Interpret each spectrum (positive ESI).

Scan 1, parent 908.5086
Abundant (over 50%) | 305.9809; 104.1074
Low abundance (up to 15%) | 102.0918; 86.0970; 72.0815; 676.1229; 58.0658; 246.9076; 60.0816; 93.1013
By mass alone: 104.1074 C5H14NO+, 102.0918 C5H12NO+, 86.0970 C5H12N+, 58.0658 C3H8N+. No formula scored well. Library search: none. Observed at 6.5 min.

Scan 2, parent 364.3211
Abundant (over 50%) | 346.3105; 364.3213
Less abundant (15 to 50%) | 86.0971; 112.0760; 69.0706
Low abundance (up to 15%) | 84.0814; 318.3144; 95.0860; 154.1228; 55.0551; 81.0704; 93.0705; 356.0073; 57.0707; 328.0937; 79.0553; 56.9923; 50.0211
A weak lead: FA 18:2;O amide of piperidine, C23H41NO2, [M+H]+. (p = 0.60). Observed at 6.3 min.
Assigned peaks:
55.0551 C4H7+
69.0706 C5H9+
81.0704 C6H9+
84.0814 C5H10N+
86.0971 C5H12N+
95.0860 C7H11+
112.0760 C6H10NO+
154.1228 C9H16NO+
346.3105 C23H40NO+ (H2O lost)
364.3213 C23H42NO2+ precursor

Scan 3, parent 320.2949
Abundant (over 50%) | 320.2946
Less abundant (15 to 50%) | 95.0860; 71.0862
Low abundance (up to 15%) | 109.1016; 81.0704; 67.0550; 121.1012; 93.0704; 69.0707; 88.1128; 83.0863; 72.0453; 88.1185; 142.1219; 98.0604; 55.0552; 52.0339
Likely formula C21H37NO ([M+H]+, ion C21H38NO+). (p = 0.73). Observed at 6.6 min.
Assigned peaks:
55.0552 C4H7+
67.0550 C5H7+
69.0707 C5H9+
71.0862 C5H11+
72.0453 C3H6NO+
81.0704 C6H9+
83.0863 C6H11+
88.1128 C5H14N+
93.0704 C7H9+
95.0860 C7H11+
98.0604 C5H8NO+
109.1016 C8H13+
121.1012 C9H13+
320.2946 C21H38NO+ precursor

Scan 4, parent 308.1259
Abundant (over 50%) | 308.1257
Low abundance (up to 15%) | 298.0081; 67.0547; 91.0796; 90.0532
Ion formula C17H19NNaO3+; adduct and structure open. Another ion of the same compound would help confirm this. Observed at 6.3 min.

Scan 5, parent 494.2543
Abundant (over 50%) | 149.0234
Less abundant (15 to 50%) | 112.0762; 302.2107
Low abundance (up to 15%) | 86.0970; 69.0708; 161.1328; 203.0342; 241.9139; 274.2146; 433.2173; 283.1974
By mass alone: 161.1328 C12H17+, 112.0762 C6H10NO+, 86.0970 C5H12N+. Ranked ion formulas (unconfirmed): C24H41NNaO6S+ (score 0.17, explains 81%). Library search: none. Observed at 6.2 min.

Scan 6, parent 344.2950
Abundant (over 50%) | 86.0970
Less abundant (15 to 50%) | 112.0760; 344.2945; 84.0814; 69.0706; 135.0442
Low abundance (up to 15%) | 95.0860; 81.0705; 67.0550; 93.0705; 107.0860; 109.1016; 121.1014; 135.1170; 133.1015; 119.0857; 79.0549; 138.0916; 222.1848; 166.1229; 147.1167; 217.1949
Probably FA 18:4 amide of piperidine, C23H37NO, as [M+H]+. (p = 0.74). Observed at 6.7 min.
Assigned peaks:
67.0550 C5H7+
69.0706 C5H9+
79.0549 C6H7+
81.0705 C6H9+
84.0814 C5H10N+
86.0970 C5H12N+
93.0705 C7H9+
95.0860 C7H11+
107.0860 C8H11+
109.1016 C8H13+
112.0760 C6H10NO+
119.0857 C9H11+
121.1014 C9H13+
133.1015 C10H13+
135.1170 C10H15+
138.0916 C8H12NO+
222.1848 C14H24NO+
344.2945 C23H38NO+ precursor

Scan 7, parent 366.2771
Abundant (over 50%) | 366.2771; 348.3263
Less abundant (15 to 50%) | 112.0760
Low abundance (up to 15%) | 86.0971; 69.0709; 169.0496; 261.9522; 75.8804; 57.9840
Ion formula C23H37NNaO+; adduct and structure open. Another ion of the same compound would help confirm this. Observed at 6.7 min.

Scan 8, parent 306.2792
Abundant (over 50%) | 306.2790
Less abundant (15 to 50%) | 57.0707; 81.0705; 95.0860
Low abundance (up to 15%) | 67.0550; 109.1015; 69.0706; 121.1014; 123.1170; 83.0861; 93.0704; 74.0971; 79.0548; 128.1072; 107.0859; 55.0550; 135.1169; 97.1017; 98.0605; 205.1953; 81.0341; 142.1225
A weak lead: FA 16:3 amide of isobutylamine, C20H35NO, [M+H]+. (p = 0.54). Observed at 6.4 min.
Assigned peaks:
55.0550 C4H7+
57.0707 C4H9+
67.0550 C5H7+
69.0706 C5H9+
74.0971 C4H12N+
79.0548 C6H7+
81.0341 C5H5O+
81.0705 C6H9+
83.0861 C6H11+
93.0704 C7H9+
95.0860 C7H11+
97.1017 C7H13+
98.0605 C5H8NO+
107.0859 C8H11+
109.1015 C8H13+
121.1014 C9H13+
123.1170 C9H15+
128.1072 C7H14NO+
135.1169 C10H15+
142.1225 C8H16NO+
205.1953 C15H25+
306.2790 C20H36NO+ precursor

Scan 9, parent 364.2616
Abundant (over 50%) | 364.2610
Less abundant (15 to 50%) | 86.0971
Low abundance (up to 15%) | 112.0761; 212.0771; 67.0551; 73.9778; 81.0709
By mass alone: 112.0761 C6H10NO+, 86.0971 C5H12N+. Ranked ion formulas (unconfirmed): C18H39NO4P+ (score 0.13, explains 51%). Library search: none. Observed at 6.5 min.

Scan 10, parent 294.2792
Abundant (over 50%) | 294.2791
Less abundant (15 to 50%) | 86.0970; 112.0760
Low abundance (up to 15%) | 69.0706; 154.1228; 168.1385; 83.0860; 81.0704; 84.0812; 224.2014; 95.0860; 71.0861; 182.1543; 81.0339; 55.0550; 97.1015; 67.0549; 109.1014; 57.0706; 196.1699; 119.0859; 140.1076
A weak lead: FA 14:1 amide of piperidine, C19H35NO, [M+H]+. (p = 0.64). Observed at 6.5 min.
Assigned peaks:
55.0550 C4H7+
57.0706 C4H9+
67.0549 C5H7+
69.0706 C5H9+
71.0861 C5H11+
81.0339 C5H5O+
81.0704 C6H9+
83.0860 C6H11+
84.0812 C5H10N+
86.0970 C5H12N+
95.0860 C7H11+
97.1015 C7H13+
109.1014 C8H13+
112.0760 C6H10NO+
154.1228 C9H16NO+
168.1385 C10H18NO+
182.1543 C11H20NO+
224.2014 C14H26NO+ (C5H10 lost)
294.2791 C19H36NO+ precursor

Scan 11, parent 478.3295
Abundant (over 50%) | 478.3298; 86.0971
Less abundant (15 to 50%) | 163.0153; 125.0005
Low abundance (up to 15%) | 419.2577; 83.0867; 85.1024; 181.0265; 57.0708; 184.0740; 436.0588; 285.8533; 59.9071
Probably LPC 16:0, C24H50NO7P, as [M+H-H2O]+. (p = 0.80). Observed at 6.5 min.
Assigned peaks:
57.0708 C4H9+
83.0867 C6H11+
86.0971 C5H12N+
125.0005 C2H6O4P+
163.0153 C5H8O4P+
181.0265 C5H10O5P+
184.0740 C5H15NO4P+
419.2577 C21H40O6P+ (C3H9N lost)
478.3298 C24H49NO6P+ precursor

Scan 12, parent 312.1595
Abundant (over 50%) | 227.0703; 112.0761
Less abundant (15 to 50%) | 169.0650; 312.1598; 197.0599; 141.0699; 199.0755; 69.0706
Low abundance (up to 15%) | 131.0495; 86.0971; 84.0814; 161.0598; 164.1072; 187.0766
[M+H]+ of C19H21NO3, probably Piperettine, O=C(C=CC=CC=Cc1ccc2c(c1)OCO2)N1CCCCC1. Likely class: Benzodioxoles. (p = 0.72). Observed at 6.2 min.
Candidates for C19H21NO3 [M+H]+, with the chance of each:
Piperettine, O=C(C=CC=CC=Cc1ccc2c(c1)OCO2)N1CCCCC1: 0.72
other: 0.28
Assigned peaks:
69.0706 C5H9+
84.0814 C5H10N+ tetrahydropyridinium (piperidine type)
86.0971 C5H12N+ from *N1CCCCC1
112.0761 C6H10NO+ from *C(=O)N1CCCCC1
131.0495 C9H7O+
141.0699 C11H9+
161.0598 C10H9O2+
164.1072 C10H14NO+ from *C=CC=CC(=O)N1CCCCC1
169.0650 C12H9O+
197.0599 C13H9O2+
199.0755 C13H11O2+ from *C=CC=CC=Cc1ccc2c(c1)OCO2
227.0703 C14H11O3+ from *C(=O)C=CC=CC=Cc1ccc2c(c1)OCO2
312.1598 C19H22NO3+ precursor

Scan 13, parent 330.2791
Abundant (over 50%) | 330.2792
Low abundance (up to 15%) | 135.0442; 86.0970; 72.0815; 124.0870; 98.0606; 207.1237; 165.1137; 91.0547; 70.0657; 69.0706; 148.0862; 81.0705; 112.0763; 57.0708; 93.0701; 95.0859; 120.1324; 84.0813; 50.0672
Tentative composition C22H36NO+. (p = 0.68). Observed at 6.5 min.
Assigned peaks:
57.0708 C4H9+
69.0706 C5H9+
70.0657 C4H8N+
72.0815 C4H10N+
81.0705 C6H9+
84.0813 C5H10N+
86.0970 C5H12N+
91.0547 C7H7+
93.0701 C7H9+
95.0859 C7H11+
98.0606 C5H8NO+
112.0763 C6H10NO+
330.2792 C22H36NO+ precursor

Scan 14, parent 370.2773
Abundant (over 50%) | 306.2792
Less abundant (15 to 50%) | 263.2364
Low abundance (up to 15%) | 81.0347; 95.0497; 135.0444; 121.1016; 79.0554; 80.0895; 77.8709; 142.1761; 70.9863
By mass alone: 121.1016 C9H13+, 95.0497 C6H7O+. Ranked ion formulas (unconfirmed): C21H40NO2S+ (score 0.09, explains 49%). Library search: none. Observed at 6.3 min.

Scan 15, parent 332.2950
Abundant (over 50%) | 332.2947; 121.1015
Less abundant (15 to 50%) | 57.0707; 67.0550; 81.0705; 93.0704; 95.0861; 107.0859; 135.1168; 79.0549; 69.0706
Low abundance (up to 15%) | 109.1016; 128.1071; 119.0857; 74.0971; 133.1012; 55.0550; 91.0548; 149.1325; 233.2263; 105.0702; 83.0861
A weak lead: FA 18:4 amide of isobutylamine, C22H37NO, [M+H]+. (p = 0.63). Observed at 6.6 min.
Assigned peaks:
55.0550 C4H7+
57.0707 C4H9+
67.0550 C5H7+
69.0706 C5H9+
74.0971 C4H12N+
79.0549 C6H7+
81.0705 C6H9+
83.0861 C6H11+
91.0548 C7H7+
93.0704 C7H9+
95.0861 C7H11+
105.0702 C8H9+
107.0859 C8H11+
109.1016 C8H13+
119.0857 C9H11+
121.1015 C9H13+
128.1071 C7H14NO+
133.1012 C10H13+
135.1168 C10H15+
149.1325 C11H17+
233.2263 C17H29+ (C5H9NO lost)
332.2947 C22H38NO+ precursor

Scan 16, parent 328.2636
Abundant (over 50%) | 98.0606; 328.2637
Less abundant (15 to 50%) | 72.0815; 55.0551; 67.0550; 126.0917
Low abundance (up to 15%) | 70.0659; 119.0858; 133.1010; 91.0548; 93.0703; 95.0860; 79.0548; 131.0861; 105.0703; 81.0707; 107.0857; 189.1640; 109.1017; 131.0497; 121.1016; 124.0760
A weak lead: FA 18:5 amide of pyrrolidine, C22H33NO, [M+H]+. (p = 0.70). Observed at 6.2 min.
Assigned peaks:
55.0551 C4H7+
67.0550 C5H7+
70.0659 C4H8N+
72.0815 C4H10N+
79.0548 C6H7+
81.0707 C6H9+
91.0548 C7H7+
93.0703 C7H9+
95.0860 C7H11+
98.0606 C5H8NO+
105.0703 C8H9+
107.0857 C8H11+
109.1017 C8H13+
119.0858 C9H11+
121.1016 C9H13+
124.0760 C7H10NO+
126.0917 C7H12NO+
131.0497 C9H7O+
131.0861 C10H11+
133.1010 C10H13+
189.1640 C14H21+
328.2637 C22H34NO+ precursor

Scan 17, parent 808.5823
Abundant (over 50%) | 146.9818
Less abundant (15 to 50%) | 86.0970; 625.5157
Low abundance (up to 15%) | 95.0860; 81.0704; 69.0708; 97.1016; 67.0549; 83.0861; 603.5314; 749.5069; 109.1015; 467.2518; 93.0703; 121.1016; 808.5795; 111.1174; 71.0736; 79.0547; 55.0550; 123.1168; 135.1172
Likely formula C44H84NO8P ([M+Na]+, ion C44H84NNaO8P+). Likely class: Glycerophospholipids. (p = 0.81). Observed at 6.7 min.
Assigned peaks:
67.0549 C5H7+
69.0708 C5H9+
81.0704 C6H9+
83.0861 C6H11+
86.0970 C5H12N+
95.0860 C7H11+
97.1016 C7H13+
146.9818 C2H5NaO4P+
603.5314 C37H72NaO4+
808.5795 C44H84NNaO8P+ precursor

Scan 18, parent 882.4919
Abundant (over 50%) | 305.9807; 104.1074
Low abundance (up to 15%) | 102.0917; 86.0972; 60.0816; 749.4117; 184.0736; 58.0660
By mass alone: 104.1074 C5H14NO+, 102.0917 C5H12NO+. No formula scored well. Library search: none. Observed at 6.7 min.

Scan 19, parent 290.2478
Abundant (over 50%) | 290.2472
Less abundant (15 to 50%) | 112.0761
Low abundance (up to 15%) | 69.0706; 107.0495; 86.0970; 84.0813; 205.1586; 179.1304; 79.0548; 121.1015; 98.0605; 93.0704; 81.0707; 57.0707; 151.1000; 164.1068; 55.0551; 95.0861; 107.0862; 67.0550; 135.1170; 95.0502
A weak lead: FA 14:3 amide of piperidine, C19H31NO, [M+H]+. (p = 0.57). Observed at 6.4 min.
Assigned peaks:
55.0551 C4H7+
57.0707 C4H9+
67.0550 C5H7+
69.0706 C5H9+
79.0548 C6H7+
81.0707 C6H9+
84.0813 C5H10N+
86.0970 C5H12N+
93.0704 C7H9+
95.0861 C7H11+
98.0605 C5H8NO+
107.0495 C7H7O+
107.0862 C8H11+
112.0761 C6H10NO+
121.1015 C9H13+
135.1170 C10H15+
164.1068 C10H14NO+
179.1304 C11H17NO+•
205.1586 C14H21O+ (C5H11N lost)
290.2472 C19H32NO+ precursor

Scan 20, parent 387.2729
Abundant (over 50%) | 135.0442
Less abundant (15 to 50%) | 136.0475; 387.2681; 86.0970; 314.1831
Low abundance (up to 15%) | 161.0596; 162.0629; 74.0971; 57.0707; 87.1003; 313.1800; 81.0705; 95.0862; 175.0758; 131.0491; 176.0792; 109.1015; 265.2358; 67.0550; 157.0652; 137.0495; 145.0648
By mass alone: 95.0862 C7H11+, 86.0970 C5H12N+, 81.0705 C6H9+, 74.0971 C4H12N+. No formula scored well. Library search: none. Observed at 6.2 min.

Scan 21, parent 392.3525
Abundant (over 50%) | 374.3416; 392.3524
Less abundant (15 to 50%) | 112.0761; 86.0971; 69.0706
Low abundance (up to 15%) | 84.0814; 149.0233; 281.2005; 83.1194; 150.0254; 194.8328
A weak lead: FA 20:2;O amide of piperidine, C25H45NO2, [M+H]+. (p = 0.59). Observed at 6.8 min.
Assigned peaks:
69.0706 C5H9+
84.0814 C5H10N+
86.0971 C5H12N+
112.0761 C6H10NO+
374.3416 C25H44NO+ (H2O lost)
392.3524 C25H46NO2+ precursor

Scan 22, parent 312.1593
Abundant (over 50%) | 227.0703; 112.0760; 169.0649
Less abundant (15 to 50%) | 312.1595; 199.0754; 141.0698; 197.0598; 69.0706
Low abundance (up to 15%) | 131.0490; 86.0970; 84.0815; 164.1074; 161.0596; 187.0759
[M+H]+ of C19H21NO3, probably Piperettine, O=C(C=CC=CC=Cc1ccc2c(c1)OCO2)N1CCCCC1. Likely class: Benzodioxoles. (p = 0.72). Observed at 6.8 min.
Candidates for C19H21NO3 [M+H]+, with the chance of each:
Piperettine, O=C(C=CC=CC=Cc1ccc2c(c1)OCO2)N1CCCCC1: 0.72
other: 0.28
Assigned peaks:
69.0706 C5H9+
84.0815 C5H10N+ tetrahydropyridinium (piperidine type)
86.0970 C5H12N+ from *N1CCCCC1
112.0760 C6H10NO+ from *C(=O)N1CCCCC1
131.0490 C9H7O+
141.0698 C11H9+
161.0596 C10H9O2+
164.1074 C10H14NO+ from *C=CC=CC(=O)N1CCCCC1
169.0649 C12H9O+
197.0598 C13H9O2+
199.0754 C13H11O2+ from *C=CC=CC=Cc1ccc2c(c1)OCO2
227.0703 C14H11O3+ from *C(=O)C=CC=CC=Cc1ccc2c(c1)OCO2
312.1595 C19H22NO3+ precursor

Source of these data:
Species named by the depositors: Homo sapiens
Acquired on: Q Exactive
This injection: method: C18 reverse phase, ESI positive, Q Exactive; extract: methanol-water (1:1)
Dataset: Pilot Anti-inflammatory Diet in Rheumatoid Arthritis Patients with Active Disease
